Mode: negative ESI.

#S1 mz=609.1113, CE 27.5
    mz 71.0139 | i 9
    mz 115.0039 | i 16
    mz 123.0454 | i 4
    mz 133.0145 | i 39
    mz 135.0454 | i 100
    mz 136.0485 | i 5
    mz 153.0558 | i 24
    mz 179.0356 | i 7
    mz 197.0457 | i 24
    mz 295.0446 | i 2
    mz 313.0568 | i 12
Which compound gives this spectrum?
By mass alone: 115.0039 C4H3O4-, 71.0139 C3H3O2-.

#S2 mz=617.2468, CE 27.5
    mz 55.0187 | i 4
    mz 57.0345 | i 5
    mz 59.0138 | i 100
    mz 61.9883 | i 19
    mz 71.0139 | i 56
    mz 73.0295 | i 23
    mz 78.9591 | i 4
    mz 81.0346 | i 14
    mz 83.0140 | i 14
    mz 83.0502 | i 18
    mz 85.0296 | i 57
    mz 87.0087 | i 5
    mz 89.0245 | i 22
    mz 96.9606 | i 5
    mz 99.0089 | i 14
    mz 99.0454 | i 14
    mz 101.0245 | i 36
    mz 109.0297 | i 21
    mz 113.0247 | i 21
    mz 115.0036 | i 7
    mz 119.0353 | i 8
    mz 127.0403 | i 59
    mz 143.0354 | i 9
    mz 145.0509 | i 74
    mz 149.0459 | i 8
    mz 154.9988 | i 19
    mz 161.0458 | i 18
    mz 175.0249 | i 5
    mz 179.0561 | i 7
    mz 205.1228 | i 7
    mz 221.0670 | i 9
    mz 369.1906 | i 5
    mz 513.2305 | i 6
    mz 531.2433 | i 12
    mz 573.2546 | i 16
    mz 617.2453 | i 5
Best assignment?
Tentative formulas, best first: C28H41O15- (96% of fragment height). Under C28H41O15-: peaks explained: 573.2546 C27H41O13-, 531.2433 C25H39O12-, 369.1906 C19H29O7-, 221.0670 C8H13O7-, 205.1228 C13H17O2-, 179.0561 C6H11O6-, 175.0249 C6H7O6-, 161.0458 C6H9O5-, 149.0459 C5H9O5-, 145.0509 C6H9O4-, 143.0354 C6H7O4-, 127.0403 C6H7O3-, 119.0353 C4H7O4-, 115.0036 C4H3O4-, 113.0247 C5H5O3-, 109.0297 C6H5O2-, 101.0245 C4H5O3-, 99.0454 C5H7O2-, 99.0089 C4H3O3-, 89.0245 C3H5O3-, 87.0087 C3H3O3-, 85.0296 C4H5O2-, 83.0502 C5H7O-, 83.0140 C4H3O2-, 81.0346 C5H5O-, 73.0295 C3H5O2-, 71.0139 C3H3O2-, 59.0138 C2H3O2-, 57.0345 C3H5O-, 55.0187 C3H3O-.

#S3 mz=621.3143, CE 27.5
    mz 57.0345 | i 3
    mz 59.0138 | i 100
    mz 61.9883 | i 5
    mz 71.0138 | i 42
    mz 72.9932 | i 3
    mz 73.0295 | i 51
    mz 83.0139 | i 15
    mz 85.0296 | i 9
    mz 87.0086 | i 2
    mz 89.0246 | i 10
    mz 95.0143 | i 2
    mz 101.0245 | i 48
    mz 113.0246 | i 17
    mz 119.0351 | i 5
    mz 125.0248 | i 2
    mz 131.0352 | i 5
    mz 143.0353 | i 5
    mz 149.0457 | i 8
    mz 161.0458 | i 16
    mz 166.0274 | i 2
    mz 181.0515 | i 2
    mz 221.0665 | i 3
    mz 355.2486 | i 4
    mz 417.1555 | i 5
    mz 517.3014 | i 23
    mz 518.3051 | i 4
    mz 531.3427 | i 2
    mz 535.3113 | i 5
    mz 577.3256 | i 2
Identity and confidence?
By mass alone: 113.0246 C5H5O3-, 101.0245 C4H5O3-, 89.0246 C3H5O3-, 85.0296 C4H5O2-, 83.0139 C4H3O2-, 73.0295 C3H5O2-, 71.0138 C3H3O2-, 59.0138 C2H3O2-. Tentative formulas, best first: C29H49O14- (91% of fragment height).

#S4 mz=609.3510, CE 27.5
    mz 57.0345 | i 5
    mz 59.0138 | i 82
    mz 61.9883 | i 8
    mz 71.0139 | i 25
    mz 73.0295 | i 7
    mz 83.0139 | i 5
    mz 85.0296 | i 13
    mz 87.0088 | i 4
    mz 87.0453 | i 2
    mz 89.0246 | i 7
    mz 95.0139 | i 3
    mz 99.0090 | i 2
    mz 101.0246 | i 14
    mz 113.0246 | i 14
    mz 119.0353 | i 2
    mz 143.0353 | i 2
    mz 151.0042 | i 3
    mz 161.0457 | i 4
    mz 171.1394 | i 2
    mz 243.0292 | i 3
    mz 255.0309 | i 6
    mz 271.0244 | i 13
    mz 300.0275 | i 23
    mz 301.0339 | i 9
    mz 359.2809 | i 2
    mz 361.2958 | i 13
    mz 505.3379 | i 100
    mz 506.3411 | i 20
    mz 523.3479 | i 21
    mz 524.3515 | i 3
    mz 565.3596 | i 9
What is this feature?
C29H53O13-; most likely C29H54O13 as [M-H]-. No structure assigned.
Peak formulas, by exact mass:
  m/z 565.3596 C28H53O11- (CO2 lost)
  m/z 523.3479 C26H51O10- (C3H2O3 lost)
  m/z 505.3379 C26H49O9- (C3H4O4 lost)
  m/z 361.2958 C20H41O5-
  m/z 113.0246 C5H5O3-
  m/z 101.0246 C4H5O3-
  m/z 89.0246 C3H5O3-
  m/z 85.0296 C4H5O2-
  m/z 83.0139 C4H3O2-
  m/z 73.0295 C3H5O2-
  m/z 71.0139 C3H3O2-
  m/z 59.0138 C2H3O2-
  m/z 57.0345 C3H5O-

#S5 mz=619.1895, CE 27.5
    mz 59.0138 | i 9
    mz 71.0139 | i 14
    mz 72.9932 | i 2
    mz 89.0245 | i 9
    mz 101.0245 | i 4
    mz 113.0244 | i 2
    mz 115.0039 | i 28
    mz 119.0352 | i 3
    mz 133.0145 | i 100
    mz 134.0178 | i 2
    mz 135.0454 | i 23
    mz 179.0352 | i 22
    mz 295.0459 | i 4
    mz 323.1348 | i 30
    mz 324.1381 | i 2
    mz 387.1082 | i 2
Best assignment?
Tentative formulas, best first: C26H35O17- (91% of fragment height). If right, neutral C26H36O17, [M-H]-. Under C26H35O17-: main product ions: 323.1348 C13H23O9-, 295.0459 C13H11O8-, 179.0352 C9H7O4-, 135.0454 C8H7O2-, 133.0145 C4H5O5-, 115.0039 C4H3O4-, 101.0245 C4H5O3-, 89.0245 C3H5O3-, 71.0139 C3H3O2-, 59.0138 C2H3O2-.

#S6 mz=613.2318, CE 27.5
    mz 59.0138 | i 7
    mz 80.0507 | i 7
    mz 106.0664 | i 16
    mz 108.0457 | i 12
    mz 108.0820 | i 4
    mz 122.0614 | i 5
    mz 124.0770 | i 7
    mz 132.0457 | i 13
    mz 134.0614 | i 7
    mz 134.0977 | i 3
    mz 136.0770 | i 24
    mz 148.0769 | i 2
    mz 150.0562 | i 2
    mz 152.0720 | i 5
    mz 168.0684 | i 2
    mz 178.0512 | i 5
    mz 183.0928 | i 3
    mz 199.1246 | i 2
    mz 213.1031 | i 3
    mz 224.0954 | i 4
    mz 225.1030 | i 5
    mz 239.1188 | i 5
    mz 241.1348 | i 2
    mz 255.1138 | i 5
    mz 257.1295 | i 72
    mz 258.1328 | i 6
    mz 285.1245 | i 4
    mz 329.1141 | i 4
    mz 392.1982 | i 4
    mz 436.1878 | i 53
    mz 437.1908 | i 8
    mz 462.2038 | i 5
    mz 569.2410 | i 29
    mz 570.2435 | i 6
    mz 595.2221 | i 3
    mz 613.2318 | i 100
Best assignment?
By mass alone: 152.0720 C8H10NO2-, 136.0770 C8H10NO-, 124.0770 C7H10NO-, 122.0614 C7H8NO-, 108.0820 C7H10N-, 108.0457 C6H6NO-, 106.0664 C7H8N-, 80.0507 C5H6N-, 59.0138 C2H3O2-.

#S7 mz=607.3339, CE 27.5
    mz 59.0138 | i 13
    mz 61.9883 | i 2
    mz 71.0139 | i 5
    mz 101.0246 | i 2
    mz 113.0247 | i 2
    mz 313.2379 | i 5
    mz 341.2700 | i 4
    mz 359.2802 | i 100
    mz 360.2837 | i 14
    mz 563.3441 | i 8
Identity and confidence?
C29H51O13-; most likely C29H52O13 as [M-H]-. No structure assigned.
Peak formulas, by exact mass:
  m/z 563.3441 C28H51O11- (CO2 lost)
  m/z 359.2802 C20H39O5-
  m/z 341.2700 C20H37O4-
  m/z 313.2379 C18H33O4-
  m/z 71.0139 C3H3O2-
  m/z 59.0138 C2H3O2-

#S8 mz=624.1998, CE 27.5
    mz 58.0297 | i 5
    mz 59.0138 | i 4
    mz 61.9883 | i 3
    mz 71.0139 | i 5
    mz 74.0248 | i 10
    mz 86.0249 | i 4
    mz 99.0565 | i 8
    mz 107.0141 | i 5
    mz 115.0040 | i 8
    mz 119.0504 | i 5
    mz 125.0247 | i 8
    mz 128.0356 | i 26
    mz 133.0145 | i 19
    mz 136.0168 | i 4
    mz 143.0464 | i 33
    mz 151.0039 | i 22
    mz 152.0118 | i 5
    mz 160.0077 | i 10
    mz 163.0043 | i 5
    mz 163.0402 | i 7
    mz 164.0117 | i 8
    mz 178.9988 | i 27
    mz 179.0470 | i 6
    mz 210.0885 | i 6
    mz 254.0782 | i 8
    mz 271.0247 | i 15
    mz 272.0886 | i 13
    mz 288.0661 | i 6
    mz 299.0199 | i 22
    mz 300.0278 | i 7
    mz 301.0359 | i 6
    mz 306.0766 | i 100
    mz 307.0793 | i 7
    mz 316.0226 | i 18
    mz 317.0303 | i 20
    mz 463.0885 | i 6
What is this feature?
By mass alone: 143.0464 C5H7N2O3-, 128.0356 C5H6NO3-, 125.0247 C6H5O3-, 115.0040 C4H3O4-, 99.0565 C4H7N2O-, 74.0248 C2H4NO2-, 71.0139 C3H3O2-.

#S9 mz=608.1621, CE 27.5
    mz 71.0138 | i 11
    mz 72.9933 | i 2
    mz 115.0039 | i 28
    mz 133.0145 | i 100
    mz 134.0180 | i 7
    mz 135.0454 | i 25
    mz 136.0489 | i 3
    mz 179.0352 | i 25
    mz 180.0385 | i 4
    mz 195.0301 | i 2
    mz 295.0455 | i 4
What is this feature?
By mass alone: 115.0039 C4H3O4-, 71.0138 C3H3O2-.

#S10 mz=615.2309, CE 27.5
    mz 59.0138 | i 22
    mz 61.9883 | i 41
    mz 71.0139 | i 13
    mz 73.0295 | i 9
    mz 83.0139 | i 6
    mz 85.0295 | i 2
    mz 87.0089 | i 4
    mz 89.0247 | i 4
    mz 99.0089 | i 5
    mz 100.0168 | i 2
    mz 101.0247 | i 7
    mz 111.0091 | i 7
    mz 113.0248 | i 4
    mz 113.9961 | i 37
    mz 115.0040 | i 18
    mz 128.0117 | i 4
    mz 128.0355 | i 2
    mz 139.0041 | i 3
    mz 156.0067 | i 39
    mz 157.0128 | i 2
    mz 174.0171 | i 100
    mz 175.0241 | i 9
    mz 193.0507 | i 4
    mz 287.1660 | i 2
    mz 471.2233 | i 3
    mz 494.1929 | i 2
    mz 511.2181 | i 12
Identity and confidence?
Tentative composition C28H39O15-.
Peak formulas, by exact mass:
  m/z 511.2181 C25H35O11- (C3H4O4 lost)
  m/z 175.0241 C6H7O6-
  m/z 174.0171 C6H6O6-•
  m/z 156.0067 C6H4O5-•
  m/z 115.0040 C4H3O4-
  m/z 113.9961 C4H2O4-•
  m/z 111.0091 C5H3O3-
  m/z 101.0247 C4H5O3-
  m/z 99.0089 C4H3O3-
  m/z 89.0247 C3H5O3-
  m/z 83.0139 C4H3O2-
  m/z 73.0295 C3H5O2-
  m/z 71.0139 C3H3O2-
  m/z 59.0138 C2H3O2-

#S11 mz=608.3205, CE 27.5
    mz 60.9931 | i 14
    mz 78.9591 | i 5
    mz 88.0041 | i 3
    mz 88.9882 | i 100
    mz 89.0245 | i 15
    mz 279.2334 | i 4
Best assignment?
Tentative formulas, best first: C28H51NO11P- (97% of fragment height). If right, neutral C28H52NO11P, [M-H]-. Under C28H51NO11P-: peaks explained: 279.2334 C18H31O2-, 89.0245 C3H5O3-, 88.9882 C2HO4-, 78.9591 O3P-, 60.9931 CHO3-.

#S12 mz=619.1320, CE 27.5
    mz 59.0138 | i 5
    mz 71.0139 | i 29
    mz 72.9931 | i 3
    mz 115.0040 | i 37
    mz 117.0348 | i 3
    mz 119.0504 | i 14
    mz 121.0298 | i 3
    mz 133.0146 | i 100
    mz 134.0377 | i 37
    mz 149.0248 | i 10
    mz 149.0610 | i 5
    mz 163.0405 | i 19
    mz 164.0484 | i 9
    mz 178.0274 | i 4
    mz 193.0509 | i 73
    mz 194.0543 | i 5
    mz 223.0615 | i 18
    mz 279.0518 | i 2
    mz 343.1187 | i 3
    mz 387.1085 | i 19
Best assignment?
By mass alone: 115.0040 C4H3O4-, 71.0139 C3H3O2-. Tentative formulas, best first: C28H27O16- (97% of fragment height); C25H31O16S- (97% of fragment height).

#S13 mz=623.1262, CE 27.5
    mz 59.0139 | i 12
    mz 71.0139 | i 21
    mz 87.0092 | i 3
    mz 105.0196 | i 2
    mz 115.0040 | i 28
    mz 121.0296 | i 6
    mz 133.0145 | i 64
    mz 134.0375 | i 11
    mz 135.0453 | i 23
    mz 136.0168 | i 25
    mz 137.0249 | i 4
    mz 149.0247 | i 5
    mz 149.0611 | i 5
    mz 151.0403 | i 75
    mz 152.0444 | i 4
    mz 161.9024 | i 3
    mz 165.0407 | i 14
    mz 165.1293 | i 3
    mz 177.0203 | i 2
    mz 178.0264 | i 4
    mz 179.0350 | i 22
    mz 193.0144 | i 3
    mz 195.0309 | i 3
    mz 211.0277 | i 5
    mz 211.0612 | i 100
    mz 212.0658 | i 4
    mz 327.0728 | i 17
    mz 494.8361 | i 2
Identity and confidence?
By mass alone: 115.0040 C4H3O4-, 71.0139 C3H3O2-, 59.0139 C2H3O2-.

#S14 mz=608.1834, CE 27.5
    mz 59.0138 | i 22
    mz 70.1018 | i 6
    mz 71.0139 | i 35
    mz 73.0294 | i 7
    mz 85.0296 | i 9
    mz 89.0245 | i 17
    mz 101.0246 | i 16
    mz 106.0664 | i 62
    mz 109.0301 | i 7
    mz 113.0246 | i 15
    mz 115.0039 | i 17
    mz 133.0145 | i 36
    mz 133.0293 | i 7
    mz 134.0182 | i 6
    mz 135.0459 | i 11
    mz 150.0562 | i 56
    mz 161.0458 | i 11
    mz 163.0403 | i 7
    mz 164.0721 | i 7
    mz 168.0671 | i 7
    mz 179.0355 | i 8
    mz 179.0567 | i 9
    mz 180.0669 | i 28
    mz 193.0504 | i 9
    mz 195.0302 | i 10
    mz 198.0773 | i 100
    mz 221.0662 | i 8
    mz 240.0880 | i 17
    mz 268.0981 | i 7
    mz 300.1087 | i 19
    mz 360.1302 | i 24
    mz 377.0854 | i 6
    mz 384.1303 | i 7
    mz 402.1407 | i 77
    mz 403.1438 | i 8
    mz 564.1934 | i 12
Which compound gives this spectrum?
Mass differences fit CO2 to 564.1934. Tentative formulas, best first: C24H34NO17- (100% of fragment height); C35H31NO7P- (100% of fragment height). Under C24H34NO17-: assigned ions: 564.1934 C23H34NO15-, 402.1407 C17H24NO10-, 384.1303 C17H22NO9-, 360.1302 C15H22NO9-, 300.1087 C13H18NO7-, 268.0981 C16H14NO3-, 240.0880 C11H14NO5-, 221.0662 C8H13O7-, 198.0773 C9H12NO4-, 195.0302 C9H7O5-, 193.0504 C10H9O4-, 180.0669 C9H10NO3-, 179.0567 C6H11O6-, 179.0355 C9H7O4-, 168.0671 C8H10NO3-, 164.0721 C9H10NO2-, 163.0403 C9H7O3-, 161.0458 C6H9O5-, 150.0562 C8H8NO2-, 135.0459 C8H7O2-, 133.0293 C8H5O2-, 133.0145 C4H5O5-, 115.0039 C4H3O4-, 113.0246 C5H5O3-, 109.0301 C6H5O2-, 106.0664 C7H8N-, 101.0246 C4H5O3-, 89.0245 C3H5O3-, 85.0296 C4H5O2-, 73.0294 C3H5O2-, 71.0139 C3H3O2-, 59.0138 C2H3O2-.

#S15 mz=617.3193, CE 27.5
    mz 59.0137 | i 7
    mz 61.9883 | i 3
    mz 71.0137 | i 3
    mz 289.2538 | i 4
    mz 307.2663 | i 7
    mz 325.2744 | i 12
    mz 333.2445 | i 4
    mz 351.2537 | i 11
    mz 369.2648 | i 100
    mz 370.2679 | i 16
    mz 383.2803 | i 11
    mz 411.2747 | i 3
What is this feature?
By mass alone: 59.0137 C2H3O2-. Tentative formulas, best first: C30H49O13- (87% of fragment height).

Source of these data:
Organism listed for the study: Carica papaya
Instrument: Q Exactive
Study: Reference metabolome of Carica papaya, several tissues, redundant spectra removed
